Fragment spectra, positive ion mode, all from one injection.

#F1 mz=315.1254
299.2558  3 / 274.0240  3 / 250.9374  3 / 231.1415  4
221.9679  3 / 210.0643  3 / 201.0081  4 / 184.9308  4
158.0890  4 / 155.0706  3 / 154.0489  3 / 152.0700  4
150.0642  12 / 149.0601  100 C9H9O2+ (piece *CCOC(=O)c1ccccc1) / 106.0428  5 / 105.0334  15 C7H5O+ benzoyl
-> Likely Diethylene glycol dibenzoate, O=C(OCCOCCOC(=O)c1ccccc1)c1ccccc1 (C18H18O5, [M+H]+). It comes off at 79 s.
Chance of each structure for C18H18O5 [M+H]+: Diethylene glycol dibenzoate, O=C(OCCOCCOC(=O)c1ccccc1)c1ccccc1 (0.84); something else (0.16)

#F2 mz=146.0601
146.0598  100 precursor / 143.0262  3 / 143.0000  1 / 134.0200  2
129.0595  2 / 129.0341  2 C9H5O+ (NH3 lost) / 128.0507  26 C9H6N+ (H2O lost) / 128.0215  3
122.0204  5 / 118.0626  4 / 117.0584  2 / 104.0447  3
104.0023  2 / 101.0596  2
-> Best ion formula, uncertain: C9H8NO+. This scan alone may not settle the call. It comes off at 129 s.

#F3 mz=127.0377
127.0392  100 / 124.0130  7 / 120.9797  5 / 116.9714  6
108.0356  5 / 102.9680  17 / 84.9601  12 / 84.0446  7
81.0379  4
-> Likely inorganic or metal-containing ion. It comes off at 99 s.

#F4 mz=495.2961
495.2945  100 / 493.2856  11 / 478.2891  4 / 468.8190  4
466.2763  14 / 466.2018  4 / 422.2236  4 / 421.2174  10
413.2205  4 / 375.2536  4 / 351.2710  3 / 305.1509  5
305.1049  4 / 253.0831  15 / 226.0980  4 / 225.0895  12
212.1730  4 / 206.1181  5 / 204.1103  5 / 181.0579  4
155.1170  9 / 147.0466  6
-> Ion formula C28H39N4O4+; adduct and structure open. This scan alone may not settle the call. It comes off at 136 s.

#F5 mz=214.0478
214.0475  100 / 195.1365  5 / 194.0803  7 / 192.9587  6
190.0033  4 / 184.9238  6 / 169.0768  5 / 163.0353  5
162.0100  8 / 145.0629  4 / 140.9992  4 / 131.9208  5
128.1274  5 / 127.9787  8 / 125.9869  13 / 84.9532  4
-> Best ion formula, uncertain: C10H9NNaO3+. Another ion of the same compound would help confirm this. It comes off at 129 s.

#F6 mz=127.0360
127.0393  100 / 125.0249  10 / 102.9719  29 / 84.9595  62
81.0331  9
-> Likely inorganic or metal-containing ion. This scan alone may not settle the call. It comes off at 67 s.

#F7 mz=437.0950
435.2608  8 / 411.0097  9 / 409.0634  6 C18H14N2NaO8+ (C2H4 lost) / 383.1012  6
377.6653  7 / 364.0884  6 / 360.2714  7 / 340.2305  6
311.9503  7 / 282.0247  14 C11H8NO8+ / 278.9712  9 / 267.0501  7 C12H11O7+
239.0732  8 / 239.0427  8 C11H8N2NaO3+ / 238.0352  8 C10H8NO6+ / 231.0360  11 C9H8N2NaO4+
230.0430  100 C10H9NNaO4+ / 230.0032  7 / 227.0392  6 / 218.0079  8
185.0094  6 C7H5O6+ / 162.0549  9 C9H8NO2+
-> Best ion formula, uncertain: C20H18N2NaO8+. This scan alone may not settle the call. It comes off at 91 s.

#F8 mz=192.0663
192.0666  18 precursor / 175.0596  4 / 174.0549  36 C10H8NO2+ (H2O lost) / 147.0649  10
146.0599  100 C9H8NO+ (CH2O2 lost) / 128.0506  11 C9H6N+ (CH2O2 + H2O lost)
-> Likely (2-oxo-2,3-dihydro-1H-indol-3-yl)acetic acid, O=C(O)CC1C(O)=Nc2ccccc21 (C10H9NO3, [M+H]+). Likely class: Indoles and derivatives. It comes off at 129 s.
Chance of each structure for C10H9NO3 [M+H]+: (2-oxo-2,3-dihydro-1H-indol-3-yl)acetic acid, O=C(O)CC1C(O)=Nc2ccccc21 (0.78); 4-hydroxy-1,2-dihydroquinoline-2-carboxylic acid, O=C(O)C1C=C(O)c2ccccc2N1 (0.03); something else (0.19)

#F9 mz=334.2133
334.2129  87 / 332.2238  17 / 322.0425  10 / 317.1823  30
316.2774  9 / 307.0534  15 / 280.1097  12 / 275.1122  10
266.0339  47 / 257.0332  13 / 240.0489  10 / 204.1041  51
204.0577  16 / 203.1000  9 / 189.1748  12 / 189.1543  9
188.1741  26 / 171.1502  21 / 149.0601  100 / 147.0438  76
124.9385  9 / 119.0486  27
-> Ion C18H28N3O3+, likely [M+H]+ of C18H27N3O3; structure open. It comes off at 128 s.

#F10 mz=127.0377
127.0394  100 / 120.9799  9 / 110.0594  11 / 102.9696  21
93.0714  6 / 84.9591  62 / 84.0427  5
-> Likely inorganic or metal-containing ion. It comes off at 76 s.

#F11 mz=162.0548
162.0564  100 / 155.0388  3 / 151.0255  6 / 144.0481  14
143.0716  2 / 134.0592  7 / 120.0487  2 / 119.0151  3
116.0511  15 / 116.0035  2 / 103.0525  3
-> Best ion formula, uncertain: C9H8NO2+. This scan alone may not settle the call. It comes off at 91 s.

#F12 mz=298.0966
294.9677  7 / 273.0049  7 / 268.9499  8 / 257.2404  8
255.9714  9 / 251.0795  6 / 251.0085  11 / 250.9324  8
249.0415  12 / 245.9220  9 / 241.0859  6 / 239.0218  5 C8H7N4O3S+ (C3H9N lost)
227.8717  7 / 210.8979  8 / 197.0313  6 / 172.9525  8
154.1345  9 C8H16N3+ / 144.0854  9 C7H14NS+ / 136.0627  100 C5H6N5+ / 133.1043  11
111.0792  8 / 85.0807  6
-> [M+H]+ of C11H15N5O3S; best candidate, uncertain: 5'-methylthioadenosine, CSCC1OC(n2cnc3c(N)ncnc32)C(O)C1O. This scan alone may not settle the call. It comes off at 62 s.
Chance of each structure for C11H15N5O3S [M+H]+: 5'-methylthioadenosine, CSCC1OC(n2cnc3c(N)ncnc32)C(O)C1O (0.54); CSC1C(O)C(CO)OC1n1cnc2c(N)ncnc21 (0.07); something else (0.39)

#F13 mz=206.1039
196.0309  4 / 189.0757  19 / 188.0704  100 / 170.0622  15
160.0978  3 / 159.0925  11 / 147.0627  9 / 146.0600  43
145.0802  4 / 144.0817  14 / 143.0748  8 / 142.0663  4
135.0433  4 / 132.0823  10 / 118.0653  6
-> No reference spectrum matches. Formula: undetermined. Small ions: 144.0817 C10H10N+. It comes off at 54 s.

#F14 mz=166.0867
166.0877  50 precursor / 149.0574  6 / 144.0001  8 / 125.9856  7
124.0895  5 / 121.0825  5 / 120.0810  100 C8H10N+ phenylalanine immonium / 119.0731  4
107.0495  5 C7H7O+ (C2H5NO lost) / 102.9716  5 / 84.9594  14
-> Likely Phenylalanine, NC(Cc1ccccc1)C(=O)O (C9H11NO2, [M+H]+). This scan alone may not settle the call. It comes off at 34 s.
Chance of each structure for C9H11NO2 [M+H]+: Phenylalanine, NC(Cc1ccccc1)C(=O)O (0.85); something else (0.15)

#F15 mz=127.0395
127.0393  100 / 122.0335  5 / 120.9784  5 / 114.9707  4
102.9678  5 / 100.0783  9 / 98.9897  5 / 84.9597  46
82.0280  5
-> Likely inorganic or metal-containing ion. It comes off at 35 s.

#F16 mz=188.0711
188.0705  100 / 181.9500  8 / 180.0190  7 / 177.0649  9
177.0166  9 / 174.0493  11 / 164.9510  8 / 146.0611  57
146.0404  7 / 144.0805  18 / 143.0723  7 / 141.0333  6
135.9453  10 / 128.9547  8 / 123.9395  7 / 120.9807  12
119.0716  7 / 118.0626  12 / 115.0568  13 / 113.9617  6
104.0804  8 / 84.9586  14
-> Ion formula C11H10NO2+; adduct and structure open. It comes off at 54 s.

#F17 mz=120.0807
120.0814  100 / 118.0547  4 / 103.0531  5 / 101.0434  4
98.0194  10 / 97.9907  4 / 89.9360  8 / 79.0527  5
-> Best ion formula, uncertain: C8H10N+. It comes off at 34 s.

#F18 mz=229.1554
229.1556  100 precursor / 219.9669  5 / 215.0189  5 / 212.0936  5
210.1090  5 / 204.9658  8 / 202.0070  7 / 188.8786  5
186.9604  7 / 182.9905  5 / 168.0401  7 / 163.0697  5
159.9671  5 / 145.9943  5 / 145.0197  5 / 144.0016  5
128.9463  5 / 127.0893  5 / 116.0701  78 C5H10NO2+ / 115.9952  11
87.1003  7 / 86.0964  24 C5H12N+
-> Ion C11H21N2O3+, likely [M+H]+ of C11H20N2O3; structure open. Likely class: Carboxylic acids and derivatives. It comes off at 61 s.
Chance of each structure for C11H20N2O3 [M+H]+: H-Ile-Pro-OH, CCC(C)C(N)C(=O)N1CCCC1C(=O)O (0.14); something else (0.86)

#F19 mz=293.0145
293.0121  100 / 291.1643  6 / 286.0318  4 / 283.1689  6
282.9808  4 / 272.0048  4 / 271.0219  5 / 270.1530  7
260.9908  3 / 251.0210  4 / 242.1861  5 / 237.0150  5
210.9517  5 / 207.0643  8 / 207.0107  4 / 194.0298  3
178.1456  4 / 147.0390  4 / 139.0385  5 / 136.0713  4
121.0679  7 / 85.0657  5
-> Best ion formula, uncertain: C9H10N4NaO2S2+. This scan alone may not settle the call. It comes off at 132 s.

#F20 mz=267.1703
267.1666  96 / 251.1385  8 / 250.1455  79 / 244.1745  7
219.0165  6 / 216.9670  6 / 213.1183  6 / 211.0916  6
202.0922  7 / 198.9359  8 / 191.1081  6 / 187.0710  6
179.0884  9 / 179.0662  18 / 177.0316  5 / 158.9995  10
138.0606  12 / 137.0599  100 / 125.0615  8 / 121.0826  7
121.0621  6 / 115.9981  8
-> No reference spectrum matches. Candidate ion formulas, none certain: C14H23N2O3+ (39% of fragment height). The first would be C14H22N2O3 as [M+H]+. Assuming C14H23N2O3+: assigned ions: 251.1385 C13H19N2O3+, 250.1455 C14H20NO3+, 191.1081 C12H15O2+, 137.0599 C8H9O2+, 121.0621 C3H9N2O3+. It comes off at 54 s.

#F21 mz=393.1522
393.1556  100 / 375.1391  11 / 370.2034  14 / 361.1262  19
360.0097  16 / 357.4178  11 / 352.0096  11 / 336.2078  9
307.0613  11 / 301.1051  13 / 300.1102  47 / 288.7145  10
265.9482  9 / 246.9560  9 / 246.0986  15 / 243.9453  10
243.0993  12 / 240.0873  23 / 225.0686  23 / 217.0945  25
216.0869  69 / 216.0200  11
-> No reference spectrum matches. Candidate ion formulas, none certain: C16H29N2O5S2+ (63% of fragment height); C15H25N2O10+ (57% of fragment height). Mass differences fit CH4O to 361.1262. It comes off at 136 s.

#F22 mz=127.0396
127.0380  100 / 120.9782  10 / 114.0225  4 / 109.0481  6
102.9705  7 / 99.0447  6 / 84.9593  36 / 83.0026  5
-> Best ion formula, uncertain: C6H7O3+. This scan alone may not settle the call. It comes off at 73 s.

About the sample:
Organism or sample type: Homo sapiens
Mass spectrometer: impact
Clinical group: healthy
Extract: ethanol-water (9:1)
Time: day 12
Material: feces
Method: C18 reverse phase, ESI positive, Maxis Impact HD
Data set: Malawi Legume Study
Accession: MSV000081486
